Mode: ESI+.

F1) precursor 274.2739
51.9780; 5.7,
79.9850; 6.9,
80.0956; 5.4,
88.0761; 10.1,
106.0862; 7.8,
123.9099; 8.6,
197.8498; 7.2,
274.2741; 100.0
Composition C16H36NO2+; not identified further. RT = 822 s

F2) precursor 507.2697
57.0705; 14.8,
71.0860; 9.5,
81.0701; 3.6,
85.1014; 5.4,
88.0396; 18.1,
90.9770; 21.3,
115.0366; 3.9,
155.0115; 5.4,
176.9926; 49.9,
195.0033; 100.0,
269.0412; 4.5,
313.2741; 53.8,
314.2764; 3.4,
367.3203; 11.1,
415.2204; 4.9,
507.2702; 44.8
Likely the lipid LPG 16:0 (C22H45O9P, [M+Na]+). RT = 827 s.
Assigned peaks: 507.2702 = C22H45NaO9P+ precursor; 367.3203 = C21H44NaO3+ loss of CHO6P; 313.2741 = C19H37O3+ loss of C3H8NaO6P; 269.0412 = C6H15NaO8P+; 195.0033 = C3H9NaO6P+; 176.9926 = C3H7NaO5P+; 85.1014 = C6H13+; 71.0860 = C5H11+; 57.0705 = C4H9+

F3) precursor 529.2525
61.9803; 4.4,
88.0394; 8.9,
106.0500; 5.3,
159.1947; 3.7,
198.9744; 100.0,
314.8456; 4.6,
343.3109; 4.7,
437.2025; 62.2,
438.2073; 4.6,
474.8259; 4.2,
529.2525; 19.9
By mass alone: 106.0500 C3H8NO3+, 88.0394 C3H6NO2+. No formula scored well. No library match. RT = 828 s

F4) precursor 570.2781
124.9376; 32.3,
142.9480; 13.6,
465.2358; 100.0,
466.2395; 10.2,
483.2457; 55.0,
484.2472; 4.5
Tentative formulas, best first: C25H50NO7P2S+ (score 0.85, explains 80%). If right, neutral C25H49NO7P2S, [M+H]+. Under C25H50NO7P2S+: peaks explained: 483.2457 C22H45O5P2S+, 465.2358 C22H43O4P2S+. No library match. RT = 832 s

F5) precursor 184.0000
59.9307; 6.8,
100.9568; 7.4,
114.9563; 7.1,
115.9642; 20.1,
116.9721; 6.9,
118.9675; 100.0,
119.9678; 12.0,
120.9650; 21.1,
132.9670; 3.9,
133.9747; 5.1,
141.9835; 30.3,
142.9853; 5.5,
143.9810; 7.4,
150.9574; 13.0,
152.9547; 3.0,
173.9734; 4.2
Likely inorganic or metal-containing ion. RT = 836 s

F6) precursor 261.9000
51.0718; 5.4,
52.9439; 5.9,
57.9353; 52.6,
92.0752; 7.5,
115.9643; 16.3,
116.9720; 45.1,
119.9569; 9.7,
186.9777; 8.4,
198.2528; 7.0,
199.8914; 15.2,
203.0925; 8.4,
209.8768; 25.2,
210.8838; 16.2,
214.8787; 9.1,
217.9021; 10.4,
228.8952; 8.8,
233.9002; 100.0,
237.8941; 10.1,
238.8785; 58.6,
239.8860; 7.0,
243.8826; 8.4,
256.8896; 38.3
Likely inorganic or metal-containing ion. RT = 837 s

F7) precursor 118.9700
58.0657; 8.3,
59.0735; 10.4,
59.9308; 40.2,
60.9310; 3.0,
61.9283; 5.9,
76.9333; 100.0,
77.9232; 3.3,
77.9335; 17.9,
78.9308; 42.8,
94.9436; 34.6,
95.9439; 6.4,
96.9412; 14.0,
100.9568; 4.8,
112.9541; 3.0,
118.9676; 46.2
Likely inorganic or metal-containing ion. RT = 837 s

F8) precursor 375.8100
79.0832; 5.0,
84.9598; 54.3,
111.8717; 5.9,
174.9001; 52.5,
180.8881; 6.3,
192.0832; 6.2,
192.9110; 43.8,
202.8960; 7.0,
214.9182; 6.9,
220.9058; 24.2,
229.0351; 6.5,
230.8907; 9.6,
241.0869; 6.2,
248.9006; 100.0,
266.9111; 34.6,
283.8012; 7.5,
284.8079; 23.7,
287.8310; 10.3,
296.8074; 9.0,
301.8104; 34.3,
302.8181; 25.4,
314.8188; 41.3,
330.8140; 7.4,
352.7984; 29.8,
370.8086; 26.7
Likely inorganic or metal-containing ion. RT = 862 s

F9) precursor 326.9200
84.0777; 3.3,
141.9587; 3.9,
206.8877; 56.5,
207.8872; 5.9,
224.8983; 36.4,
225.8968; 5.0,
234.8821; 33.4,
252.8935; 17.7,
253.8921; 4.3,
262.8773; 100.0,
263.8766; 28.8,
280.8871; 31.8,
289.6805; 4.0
Likely inorganic or metal-containing ion. RT = 863 s

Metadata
Acquired on: Q Exactive
This injection: run type: blank
Project: ABX 3D Mouse Plates 22-28
